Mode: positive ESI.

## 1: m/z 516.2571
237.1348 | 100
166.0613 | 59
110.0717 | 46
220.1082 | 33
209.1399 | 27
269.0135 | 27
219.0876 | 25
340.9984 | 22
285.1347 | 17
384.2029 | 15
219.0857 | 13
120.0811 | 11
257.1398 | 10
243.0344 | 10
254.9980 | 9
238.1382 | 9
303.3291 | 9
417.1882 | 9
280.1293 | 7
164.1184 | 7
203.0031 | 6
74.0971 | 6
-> C24H34N7O6+; most likely C24H33N7O6 as [M+H]+. No structure assigned. It comes off at 5.0 min.
Peak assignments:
  74.0971 C4H12N+
  110.0717 C5H8N3+
  120.0811 C8H10N+
  164.1184 C9H14N3+
  166.0613 C7H8N3O2+
  209.1399 C10H17N4O+
  219.0857 C9H15O6+
  219.0876 C10H11N4O2+
  220.1082 C11H14N3O2+
  237.1348 C11H17N4O2+
  257.1398 C14H17N4O+
  280.1293 C13H18N3O4+
  285.1347 C15H17N4O2+
  384.2029 C20H26N5O3+ loss of C4H8N2O3
  417.1882 C19H25N6O5+ loss of C5H9NO

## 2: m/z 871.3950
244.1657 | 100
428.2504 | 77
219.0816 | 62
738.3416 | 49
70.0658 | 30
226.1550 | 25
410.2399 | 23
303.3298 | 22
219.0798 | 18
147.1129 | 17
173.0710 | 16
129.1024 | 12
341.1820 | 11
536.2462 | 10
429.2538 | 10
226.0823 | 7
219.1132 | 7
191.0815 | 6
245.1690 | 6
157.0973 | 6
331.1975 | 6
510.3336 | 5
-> Low-mass fragments fit 157.0973 C7H13N2O2+, 147.1129 C6H15N2O2+, 129.1024 C6H13N2O+. Formula: undetermined. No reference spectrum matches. It comes off at 5.6 min.

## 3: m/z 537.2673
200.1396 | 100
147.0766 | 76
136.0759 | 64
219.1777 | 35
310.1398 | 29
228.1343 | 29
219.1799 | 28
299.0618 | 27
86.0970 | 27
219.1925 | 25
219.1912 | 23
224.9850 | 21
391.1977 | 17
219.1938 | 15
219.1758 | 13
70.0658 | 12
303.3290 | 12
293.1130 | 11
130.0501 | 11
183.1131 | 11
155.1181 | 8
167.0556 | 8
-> C24H37N6O8+; most likely C24H36N6O8 as [M+H]+. No structure assigned. Class: Polypeptides. It comes off at 5.9 min.
Peak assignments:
  70.0658 C4H8N+
  86.0970 C5H12N+
  130.0501 C5H8NO3+
  136.0759 C8H10NO+
  147.0766 C5H11N2O3+
  155.1181 C8H15N2O+
  183.1131 C9H15N2O2+
  200.1396 C9H18N3O2+
  219.1925 C8H23N6O+
  219.1938 C8H23N6O+
  228.1343 C10H18N3O3+
  293.1130 C14H17N2O5+
  299.0618 C10H11N4O7+
  310.1398 C14H20N3O5+
  391.1977 C19H27N4O5+ loss of C5H10N2O3

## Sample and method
Organism: Vipera
Instrument: Q Exactive HF
Preparation in this study: Venom samples analysed native or reduced with TCEP; top-down LC-MS/MS on Q Exactive HF.
Sample metadata: material: venom; treatment: native (not reduced)
Title: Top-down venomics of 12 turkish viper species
